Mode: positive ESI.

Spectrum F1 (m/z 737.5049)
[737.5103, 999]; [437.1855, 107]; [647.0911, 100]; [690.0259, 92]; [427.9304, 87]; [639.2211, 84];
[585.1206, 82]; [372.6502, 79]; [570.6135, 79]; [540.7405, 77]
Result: Composition C36H74NaO13+; not identified further. This ion alone may not settle the call. Observed at 323 s.

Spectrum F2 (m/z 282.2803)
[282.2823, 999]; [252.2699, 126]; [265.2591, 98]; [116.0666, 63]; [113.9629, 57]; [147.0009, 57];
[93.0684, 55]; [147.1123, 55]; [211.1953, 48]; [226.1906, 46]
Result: Ion formula probably C18H36NO+. A better scan would help confirm this. Observed at 323 s.

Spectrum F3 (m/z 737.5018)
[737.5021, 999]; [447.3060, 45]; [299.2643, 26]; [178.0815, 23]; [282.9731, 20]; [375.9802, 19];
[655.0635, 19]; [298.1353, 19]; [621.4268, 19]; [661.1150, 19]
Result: Ion formula probably C36H74NaO13+. This ion alone may not settle the call. Observed at 324 s.

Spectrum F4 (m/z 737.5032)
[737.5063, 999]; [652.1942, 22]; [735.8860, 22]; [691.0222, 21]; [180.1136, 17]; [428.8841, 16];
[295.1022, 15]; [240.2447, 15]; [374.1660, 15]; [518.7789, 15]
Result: Composition C36H74NaO13+; not identified further. This ion alone may not settle the call. Observed at 325 s.

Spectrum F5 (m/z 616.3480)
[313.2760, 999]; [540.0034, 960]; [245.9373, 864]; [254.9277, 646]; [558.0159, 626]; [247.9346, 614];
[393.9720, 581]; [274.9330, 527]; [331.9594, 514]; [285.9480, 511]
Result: Ion formula probably C27H55NO12P+. A better scan would help confirm this. Some main peaks are unassigned, so the spectrum may be mixed. Observed at 331 s.

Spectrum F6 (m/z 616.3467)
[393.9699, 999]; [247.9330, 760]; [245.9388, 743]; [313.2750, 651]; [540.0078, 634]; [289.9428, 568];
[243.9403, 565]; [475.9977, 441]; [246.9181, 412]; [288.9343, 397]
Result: Ion formula probably C27H55NO12P+. A better scan would help confirm this. Some main peaks are unassigned, so the spectrum may be mixed. Observed at 332 s.

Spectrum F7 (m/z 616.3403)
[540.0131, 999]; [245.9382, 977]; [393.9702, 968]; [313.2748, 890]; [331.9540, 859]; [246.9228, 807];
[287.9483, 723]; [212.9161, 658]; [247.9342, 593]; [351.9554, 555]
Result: Ion formula probably C27H55NO12P+. A better scan would help confirm this. Some main peaks are unassigned, so the spectrum may be mixed. Observed at 332 s.

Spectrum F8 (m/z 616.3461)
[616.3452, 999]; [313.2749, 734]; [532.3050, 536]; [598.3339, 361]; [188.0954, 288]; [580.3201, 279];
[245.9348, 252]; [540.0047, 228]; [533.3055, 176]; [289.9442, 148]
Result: Ion C27H55NO12P+, likely [M+H]+ of C27H54NO12P; structure open. Likely class: Glycerophospholipids. Observed at 339 s.
Ranked candidates for C27H54NO12P [M+H]+: CCCCCCCCCCCCCCCC(=O)OCC(O)COP(=O)(O)OCCNCC1(O)OCC(O)C(O)C1O 0.33; CCCCCCCCCCCCCCCC(=O)OC(CO)COP(=O)(O)OCCNCC1(O)OCC(O)C(O)C1O 0.21; not listed 0.46
Fragment ions: 616.3452 precursor; 598.3339 C27H53NO11P+ (loss of H2O); 580.3201 C27H51NO10P+ (loss of 2 H2O); 532.3050 C26H47NO8P+ (loss of CH8O4); 313.2749 C19H37O3+

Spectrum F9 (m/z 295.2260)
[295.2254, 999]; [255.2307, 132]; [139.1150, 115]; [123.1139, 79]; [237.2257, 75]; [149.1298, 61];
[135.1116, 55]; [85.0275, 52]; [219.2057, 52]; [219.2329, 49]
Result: Ion formula probably C18H31O3+. A better scan would help confirm this. Observed at 339 s.

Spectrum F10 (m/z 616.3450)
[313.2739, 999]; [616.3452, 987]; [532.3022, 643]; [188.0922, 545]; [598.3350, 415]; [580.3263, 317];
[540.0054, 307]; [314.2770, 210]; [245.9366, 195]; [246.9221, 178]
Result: Ion C27H55NO12P+, likely [M+H]+ of C27H54NO12P; structure open. Likely class: Glycerophospholipids. Observed at 340 s.
Ranked candidates for C27H54NO12P [M+H]+: CCCCCCCCCCCCCCCC(=O)OCC(O)COP(=O)(O)OCCNCC1(O)OCC(O)C(O)C1O 0.33; CCCCCCCCCCCCCCCC(=O)OC(CO)COP(=O)(O)OCCNCC1(O)OCC(O)C(O)C1O 0.21; not listed 0.46
Fragment ions: 616.3452 precursor; 598.3350 C27H53NO11P+ (loss of H2O); 580.3263 C27H51NO10P+ (loss of 2 H2O); 532.3022 C26H47NO8P+ (loss of CH8O4); 313.2739 C19H37O3+; 188.0922 C8H14NO4+

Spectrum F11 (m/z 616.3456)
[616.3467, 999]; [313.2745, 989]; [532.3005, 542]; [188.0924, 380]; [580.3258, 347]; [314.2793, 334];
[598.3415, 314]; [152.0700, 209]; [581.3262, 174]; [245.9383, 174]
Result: Ion C27H55NO12P+, likely [M+H]+ of C27H54NO12P; structure open. Observed at 341 s.
Ranked candidates for C27H54NO12P [M+H]+: CCCCCCCCCCCCCCCC(=O)OCC(O)COP(=O)(O)OCCNCC1(O)OCC(O)C(O)C1O 0.33; CCCCCCCCCCCCCCCC(=O)OC(CO)COP(=O)(O)OCCNCC1(O)OCC(O)C(O)C1O 0.21; not listed 0.46
Fragment ions: 616.3467 precursor; 598.3415 C27H53NO11P+ (loss of H2O); 580.3258 C27H51NO10P+ (loss of 2 H2O); 532.3005 C26H47NO8P+ (loss of CH8O4); 313.2745 C19H37O3+; 188.0924 C8H14NO4+; 152.0700 C8H10NO2+

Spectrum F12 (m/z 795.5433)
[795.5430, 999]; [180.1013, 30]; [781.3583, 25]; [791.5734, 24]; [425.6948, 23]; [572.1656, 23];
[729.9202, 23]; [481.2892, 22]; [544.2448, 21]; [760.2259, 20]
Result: Ion formula probably C39H80NaO14+. This ion alone may not settle the call. Observed at 341 s.

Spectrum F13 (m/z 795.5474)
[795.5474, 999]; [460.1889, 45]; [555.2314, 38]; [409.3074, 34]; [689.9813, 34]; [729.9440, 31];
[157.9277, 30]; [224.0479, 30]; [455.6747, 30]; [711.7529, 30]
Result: Ion formula probably C39H80NaO14+. This ion alone may not settle the call. Observed at 343 s.

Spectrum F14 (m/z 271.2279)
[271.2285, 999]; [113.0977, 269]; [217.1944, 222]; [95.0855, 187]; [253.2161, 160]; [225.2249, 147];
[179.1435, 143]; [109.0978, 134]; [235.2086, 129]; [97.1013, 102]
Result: Composition C16H31O3+; not identified further. Observed at 349 s.

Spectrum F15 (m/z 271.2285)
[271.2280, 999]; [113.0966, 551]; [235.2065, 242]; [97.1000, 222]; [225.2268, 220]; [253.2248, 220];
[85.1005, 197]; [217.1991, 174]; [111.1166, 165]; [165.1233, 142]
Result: Composition C16H31O3+; not identified further. A better scan would help confirm this. Observed at 351 s.
Fragment ions: 271.2280 precursor; 235.2065 C16H27O+ (loss of 2 H2O); 113.0966 C7H13O+; 111.1166 C8H15+; 97.1000 C7H13+; 85.1005 C6H13+

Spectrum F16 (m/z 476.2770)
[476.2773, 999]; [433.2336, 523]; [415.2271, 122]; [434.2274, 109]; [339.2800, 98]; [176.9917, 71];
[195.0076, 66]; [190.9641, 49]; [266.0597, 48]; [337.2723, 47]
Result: A weak lead: LPE 16:0, C21H44NO7P, [M+Na]+. Observed at 352 s.
Fragment ions: 476.2773 precursor; 434.2274 C18H38NNaO7P+ (loss of C3H6); 433.2336 C19H39NaO7P+ (loss of C2H5N); 415.2271 C19H37NaO6P+ (loss of C2H7NO); 337.2723 C19H38NaO3+; 176.9917 C3H7NaO5P+

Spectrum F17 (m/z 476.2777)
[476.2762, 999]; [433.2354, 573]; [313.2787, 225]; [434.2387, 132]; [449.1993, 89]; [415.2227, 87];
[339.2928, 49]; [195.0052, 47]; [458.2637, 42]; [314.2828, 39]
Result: Likely the lipid LPE 16:0 (C21H44NO7P, [M+Na]+). Observed at 355 s.
Fragment ions: 476.2762 precursor; 458.2637 C21H42NNaO6P+ (loss of H2O); 433.2354 C19H39NaO7P+ (loss of C2H5N); 415.2227 C19H37NaO6P+ (loss of C2H7NO)

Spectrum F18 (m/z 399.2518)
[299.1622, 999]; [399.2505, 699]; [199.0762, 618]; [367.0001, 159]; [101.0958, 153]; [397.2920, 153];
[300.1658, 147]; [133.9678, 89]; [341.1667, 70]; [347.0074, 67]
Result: Likely Tri(butoxyethyl)phosphate, CCCCOCCOP(=O)(OCCOCCCC)OCCOCCCC or a close isomer (C18H39O7P, [M+H]+). Likely class: Organic phosphoric acids and derivatives. Observed at 357 s.
Ranked candidates for C18H39O7P [M+H]+: Tri(butoxyethyl)phosphate, CCCCOCCOP(=O)(OCCOCCCC)OCCOCCCC 0.57; tris[1-(2-methylpropoxy)ethyl] phosphate, CC(C)COC(C)OP(=O)(OC(C)OCC(C)C)OC(C)OCC(C)C 0.13; not listed 0.30
Fragment ions: 399.2505 precursor; 299.1622 C12H28O6P+; 101.0958 C6H13O+

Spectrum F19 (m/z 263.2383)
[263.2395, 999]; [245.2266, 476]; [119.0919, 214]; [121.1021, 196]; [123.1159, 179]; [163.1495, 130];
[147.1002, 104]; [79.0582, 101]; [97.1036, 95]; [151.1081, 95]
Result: Composition C18H31O+; not identified further. Observed at 358 s.

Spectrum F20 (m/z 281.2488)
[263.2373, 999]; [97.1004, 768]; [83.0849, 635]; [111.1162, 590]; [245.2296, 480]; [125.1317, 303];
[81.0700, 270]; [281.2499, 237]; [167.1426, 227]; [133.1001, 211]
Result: A weak lead: FA 18:2, C18H32O2, [M+H]+. Observed at 358 s.
Fragment ions: 281.2499 precursor; 263.2373 C18H31O+ (loss of H2O); 167.1426 C11H19O+; 133.1001 C10H13+; 125.1317 C9H17+; 111.1162 C8H15+; 97.1004 C7H13+; 83.0849 C6H11+; 81.0700 C6H9+

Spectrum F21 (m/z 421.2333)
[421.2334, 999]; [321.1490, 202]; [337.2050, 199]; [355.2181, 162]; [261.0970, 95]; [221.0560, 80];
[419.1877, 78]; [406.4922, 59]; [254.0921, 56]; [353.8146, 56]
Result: Composition C18H39NaO7P+; not identified further. A better scan would help confirm this. Observed at 359 s.

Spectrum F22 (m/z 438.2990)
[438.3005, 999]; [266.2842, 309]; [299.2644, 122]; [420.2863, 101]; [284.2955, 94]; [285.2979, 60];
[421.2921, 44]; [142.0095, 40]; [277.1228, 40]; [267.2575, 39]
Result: Ion formula probably C21H45NO6P+. Observed at 366 s.
Fragment ions: 438.3005 precursor; 420.2863 C21H43NO5P+ (loss of H2O); 284.2955 C18H38NO+; 266.2842 C18H36N+

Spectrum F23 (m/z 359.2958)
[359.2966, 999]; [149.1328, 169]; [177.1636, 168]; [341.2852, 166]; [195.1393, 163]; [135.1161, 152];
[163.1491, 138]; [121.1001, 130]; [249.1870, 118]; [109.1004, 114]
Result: Tentatively Lithocholic acid, CC(CCC(=O)O)C1CCC2C3CCC4CC(O)CCC4(C)C3CCC12C (C24H40O3, [M+H-H2O]+). Likely class: Steroids and steroid derivatives. Observed at 368 s.
Ranked candidates for C24H40O3 [M+H-H2O]+: Lithocholic acid, CC(CCC(=O)O)C1CCC2C3CCC4CC(O)CCC4(C)C3CCC12C 0.52; CC(CCC(=O)O)C1CCC2C3CCC4(O)CCCCC4(C)C3CCC12C 0.04; CC(CCC(=O)O)C1CCC2C3CCC4CCCC(O)C4(C)C3CCC12C 0.04; not listed 0.40
Fragment ions: 359.2966 precursor; 341.2852 C24H37O+ (loss of H2O); 249.1870 C16H25O2+; 195.1393 C12H19O2+; 177.1636 C13H21+; 163.1491 C12H19+; 149.1328 C11H17+; 135.1161 C10H15+; 121.1001 C9H13+; 109.1004 C8H13+

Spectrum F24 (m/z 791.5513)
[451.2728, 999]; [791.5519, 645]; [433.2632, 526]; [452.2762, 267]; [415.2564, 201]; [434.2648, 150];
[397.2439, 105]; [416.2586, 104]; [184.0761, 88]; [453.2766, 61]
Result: Ion formula probably C44H81NaO8P+. This ion alone may not settle the call. Observed at 368 s.

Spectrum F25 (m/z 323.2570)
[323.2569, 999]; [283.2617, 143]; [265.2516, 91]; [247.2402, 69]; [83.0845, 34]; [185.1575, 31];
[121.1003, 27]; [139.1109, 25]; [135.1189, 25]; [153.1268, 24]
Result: Ion formula probably C18H36NaO3+. Observed at 378 s.
Fragment ions: 323.2569 precursor; 283.2617 C18H35O2+ (loss of HNaO); 83.0845 C6H11+

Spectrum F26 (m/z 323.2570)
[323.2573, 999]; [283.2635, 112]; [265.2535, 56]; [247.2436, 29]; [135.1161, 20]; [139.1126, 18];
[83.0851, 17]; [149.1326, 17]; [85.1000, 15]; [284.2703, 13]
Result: Ion formula probably C18H36NaO3+. Observed at 379 s.
Fragment ions: 323.2573 precursor; 283.2635 C18H35O2+ (loss of HNaO); 265.2535 C18H33O+ (loss of H3NaO2); 247.2436 C18H31+ (loss of H5NaO3); 149.1326 C11H17+; 139.1126 C9H15O+; 85.1000 C6H13+; 83.0851 C6H11+

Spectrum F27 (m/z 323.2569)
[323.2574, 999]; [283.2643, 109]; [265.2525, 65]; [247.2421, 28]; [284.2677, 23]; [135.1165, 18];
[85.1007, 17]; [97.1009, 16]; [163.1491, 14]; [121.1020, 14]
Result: Ion formula probably C18H36NaO3+. Observed at 380 s.
Fragment ions: 323.2574 precursor; 283.2643 C18H35O2+ (loss of HNaO); 163.1491 C12H19+; 135.1165 C10H15+; 121.1020 C9H13+; 97.1009 C7H13+; 85.1007 C6H13+

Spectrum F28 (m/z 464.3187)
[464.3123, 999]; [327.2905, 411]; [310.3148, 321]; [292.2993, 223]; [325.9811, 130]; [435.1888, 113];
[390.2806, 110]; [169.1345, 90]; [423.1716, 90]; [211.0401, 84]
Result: Ion formula probably C23H47NO6P+. A better scan would help confirm this. Observed at 384 s.

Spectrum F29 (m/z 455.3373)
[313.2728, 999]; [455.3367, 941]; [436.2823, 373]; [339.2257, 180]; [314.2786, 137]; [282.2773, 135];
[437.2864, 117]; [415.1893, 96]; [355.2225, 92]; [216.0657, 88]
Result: Ion formula probably C24H48NaO6+. A better scan would help confirm this. Observed at 384 s.
Fragment ions: 455.3367 precursor; 313.2728 C19H37O3+

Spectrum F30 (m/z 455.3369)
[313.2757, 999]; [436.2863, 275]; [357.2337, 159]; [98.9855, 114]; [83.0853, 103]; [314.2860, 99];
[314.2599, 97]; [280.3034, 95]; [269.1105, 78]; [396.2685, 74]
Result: Ion formula probably C24H48NaO6+. A better scan would help confirm this. Observed at 386 s.
Fragment ions: 313.2757 C19H37O3+; 83.0853 C6H11+

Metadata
Species: Homo sapiens
MS platform: impact
Extract: ethanol-water (9:1)
Method: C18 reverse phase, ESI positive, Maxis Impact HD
Clinical group: healthy
Material: feces
Time: day 12
Data set: Malawi Legume Study
Repository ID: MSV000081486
